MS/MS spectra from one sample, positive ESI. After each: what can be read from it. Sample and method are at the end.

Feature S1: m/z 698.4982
strong (>30%): 681.4717 [C42H65O7+] 698.5002 [C42H68NO7+ (precursor)]
medium (5-30%): 119.0865 [C9H11+] 547.3991 [C33H55O6+]
weak (<5%): 311.2581 413.3269 561.3776
Assignment: Ion formula probably C42H68NO7+. RT = 6.3 min.
Ranked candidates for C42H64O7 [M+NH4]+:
  CCCCCCCCCCCCCCCCCC(=O)OCC(O)C1OC(c2ccc(C)c(C)c2)OC2COC(c3ccc(C)c(C)c3)OC21 0.14
  something else 0.86

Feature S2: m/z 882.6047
strong (>30%): 605.5496 [C39H73O4+] 882.5988 [C45H89NO13P+ (precursor)]
medium (5-30%): 865.5800 [C45H86O13P+]
weak (<5%): 184.0738 [C5H15NO4P+]
Assignment: Likely formula C45H85O13P ([M+NH4]+, ion C45H89NO13P+). Likely class: Glycerophospholipids. A better scan would help confirm this. RT = 6.3 min

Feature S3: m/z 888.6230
strong (>30%): 790.6550 [C48H88NO7+]
medium (5-30%): 264.2695 [C18H34N+] 610.5909 [C42H76NO+] 628.6019 [C42H78NO2+] 741.4761 808.6643 [C48H90NO8+] 828.5039 888.6190 [C48H90NO11S+ (precursor)]
weak (<5%): 262.2530 [C18H32N+] 546.2486 612.6052 646.6099 870.6189
Assignment: A weak lead: SHexCer 42:3;O2, C48H89NO11S, [M+H]+. RT = 6.3 min

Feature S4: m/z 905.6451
strong (>30%): 790.6545 808.6661 [C48H90NO8+] 888.6199 [C48H90NO11S+]
medium (5-30%): 610.5922 628.6016 [C42H78NO2+] 806.5698
weak (<5%): 262.2558 264.2675 [C18H34N+] 628.5362 646.6157 870.6169 905.6481 [C48H93N2O11S+ (precursor)]
Assignment: A weak lead: SHexCer 42:3;O2, C48H89NO11S, [M+NH4]+. RT = 6.3 min

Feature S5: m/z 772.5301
strong (>30%): 385.2738 772.5291 [C45H75NO7P+ (precursor)]
medium (5-30%): 339.2903 [C21H39O3+] 388.2621 629.5424 631.5075
weak (<5%): 184.0740 290.2834 336.2900 337.2715 342.3089 383.2603 [C25H35O3+] 390.2770 434.2672 462.3003 508.2820 [C27H43NO6P+] 583.5501 587.5417 627.5339 [C41H71O4+] 628.5396 754.5216 [C45H73NO6P+] 755.5546
Assignment: Likely the lipid PE O-40:9 (C45H74NO7P, [M+H]+). RT = 6.4 min

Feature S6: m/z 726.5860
strong (>30%): 262.2534 [C18H32N+] 546.5245 [C36H68NO2+] 708.5775 [C42H78NO7+] 726.5881 [C42H80NO8+ (precursor)]
medium (5-30%): 528.5134 [C36H66NO+] 564.5349 [C36H70NO3+]
weak (<5%): 250.2527 264.2680 280.2640 [C18H34NO+] 284.2947 516.5135 530.5281
Assignment: Likely the lipid HexCer 36:2;O2 (C42H79NO8, [M+H]+). RT = 6.4 min

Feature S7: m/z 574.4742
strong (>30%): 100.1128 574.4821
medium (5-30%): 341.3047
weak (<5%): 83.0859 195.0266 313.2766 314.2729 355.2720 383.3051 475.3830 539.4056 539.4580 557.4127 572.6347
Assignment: Fragments with one fitting formula: 100.1128 C6H14N+, 83.0859 C6H11+. Formula: undetermined. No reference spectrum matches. RT = 6.5 min

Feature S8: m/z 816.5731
strong (>30%): 631.5663 [C41H75O4+] 758.5692 [C42H81NO8P+] 816.5825 [C44H83NO10P+ (precursor)]
medium (5-30%): 184.0739 [C5H15NO4P+] 675.5351 [C38H76O7P+]
Assignment: Likely the lipid PS 38:2 (C44H82NO10P, [M+H]+). RT = 6.5 min

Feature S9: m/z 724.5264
strong (>30%): 339.2891 [C21H39O3+] 724.5264 [C41H75NO7P+ (precursor)]
medium (5-30%): 337.2737 [C21H37O3+] 386.2451 [C20H37NO4P+] 388.2611 583.5082 [C39H67O3+]
weak (<5%): 121.1008 135.1173 263.2385 265.2513 288.2679 290.2841 306.2785 308.2949 335.2589 [C21H35O3+] 390.2762 460.2809 [C23H43NO6P+] 462.2963 [C23H45NO6P+] 706.5167 [C41H73NO6P+] 722.2079
Assignment: A weak lead: PE O-36:5, C41H74NO7P, [M+H]+. RT = 6.6 min

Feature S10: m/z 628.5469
strong (>30%): 593.5154 [C37H69O5+]
medium (5-30%): 313.2740 [C19H37O3+] 355.2844 [C21H39O4+] 611.5250 [C37H71O6+] 628.5503 [C37H74NO6+ (precursor)]
weak (<5%): 245.2251 281.2464
Assignment: Ion formula probably C37H74NO6+. RT = 6.6 min

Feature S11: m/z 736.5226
strong (>30%): 339.2885 [C21H39O3+] 736.5294 [C42H75NO7P+ (precursor)]
medium (5-30%): 184.0744 [C5H15NO4P+] 398.2462 595.5051
weak (<5%): 125.0001 185.0755 186.0771 265.2512 300.2741 318.2787 361.2747 [C23H37O3+] 376.2642 [C26H34NO+] 462.2993 [C23H45NO6P+] 472.2764 530.5351 718.5170 [C42H73NO6P+]
Assignment: Ion formula probably C42H75NO7P+. Likely class: Glycerophospholipids. RT = 6.6 min

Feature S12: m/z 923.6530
strong (>30%): 808.6666 [C45H94NO8S+] 826.6801 [C48H92NO9+] 906.6351 [C48H92NO12S+]
medium (5-30%): 628.6034 646.6160 [C42H80NO3+] 731.6031
weak (<5%): 184.0809 195.0358 252.2732 264.2701 290.2863 604.5924 616.5904 616.6138 664.6228 729.5679 766.6292 810.6887 864.6114 888.6247 923.6484
Assignment: Ion formula probably C48H95N2O12S+. Another ion of the same compound would help confirm this. RT = 6.7 min

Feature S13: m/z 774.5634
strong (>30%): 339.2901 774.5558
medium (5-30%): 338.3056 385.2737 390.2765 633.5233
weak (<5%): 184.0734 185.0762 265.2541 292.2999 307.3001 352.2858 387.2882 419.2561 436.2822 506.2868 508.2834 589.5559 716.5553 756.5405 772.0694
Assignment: Formula: undetermined. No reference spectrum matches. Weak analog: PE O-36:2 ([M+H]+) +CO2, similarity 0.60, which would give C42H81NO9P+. RT = 6.7 min

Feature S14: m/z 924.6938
strong (>30%): 792.6699 810.6791 890.6357
medium (5-30%): 612.6067 [C37H78N3O3+] 630.6156
weak (<5%): 264.2688 [C18H34N+] 648.6276 809.6647 827.6788 872.6257 907.6525
Assignment: Ion formula probably C48H98N3O11S+. Another ion of the same compound would help confirm this. RT = 6.8 min

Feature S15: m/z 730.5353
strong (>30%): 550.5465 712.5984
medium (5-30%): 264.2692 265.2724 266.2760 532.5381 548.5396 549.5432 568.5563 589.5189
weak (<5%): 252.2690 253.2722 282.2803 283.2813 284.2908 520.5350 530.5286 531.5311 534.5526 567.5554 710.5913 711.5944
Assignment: The ion is C40H77NO8P+. RT = 6.8 min

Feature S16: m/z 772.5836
strong (>30%): 772.5852 [C43H83NO8P+ (precursor)]
medium (5-30%): 184.0735 [C5H15NO4P+] 313.2738 [C19H37O3+] 337.2749 [C21H37O3+] 575.5034 [C37H67O4+] 754.6087 761.5894
weak (<5%): 262.2532 [C18H32N+] 263.2549 264.2585 311.2569 339.2893 [C21H39O3+] 562.5452 572.5419 573.5402 574.5457 590.5533 591.5540 [C42H71O+] 592.5565 593.5150 [C37H69O5+] 600.5014 610.5654 723.4892 724.4951 729.4767 755.5636 760.5855 762.5895 770.1160
Assignment: Ion formula probably C43H83NO8P+. Likely class: Glycerophospholipids. RT = 6.8 min

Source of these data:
Organism: Mus musculus
Treatment: high-fat diet (54% kcal lard)
Genotype: wild type
Material: sciatic nerve
Method: QTOF positive mode
Time: 36 weeks of age
Strain: BTBR
Project: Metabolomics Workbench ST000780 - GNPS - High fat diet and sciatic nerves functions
